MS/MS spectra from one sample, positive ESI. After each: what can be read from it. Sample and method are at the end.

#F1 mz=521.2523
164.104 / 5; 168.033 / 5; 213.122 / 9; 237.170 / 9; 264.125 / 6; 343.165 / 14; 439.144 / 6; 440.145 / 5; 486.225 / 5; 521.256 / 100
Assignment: No confident match or formula. Elutes at 278 s.

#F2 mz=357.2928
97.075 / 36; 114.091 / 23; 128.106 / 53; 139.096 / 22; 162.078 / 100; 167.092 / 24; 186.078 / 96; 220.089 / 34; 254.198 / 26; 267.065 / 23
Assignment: No annotation. Elutes at 279 s.

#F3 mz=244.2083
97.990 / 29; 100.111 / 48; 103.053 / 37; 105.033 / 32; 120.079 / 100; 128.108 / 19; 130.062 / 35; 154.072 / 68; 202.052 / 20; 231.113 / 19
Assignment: Small ions: 100.111 C6H14N+. Elutes at 279 s.

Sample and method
Species: Photorhabdus or Xenorhabdus
Acquired on: impact
Preparation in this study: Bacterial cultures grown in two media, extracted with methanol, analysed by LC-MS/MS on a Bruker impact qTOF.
Run details: extract: methanol; material: bacterial culture extract; method: Bruker impact qTOF LC-MS/MS
Data set: PhotoXeno Thai screen
Accession: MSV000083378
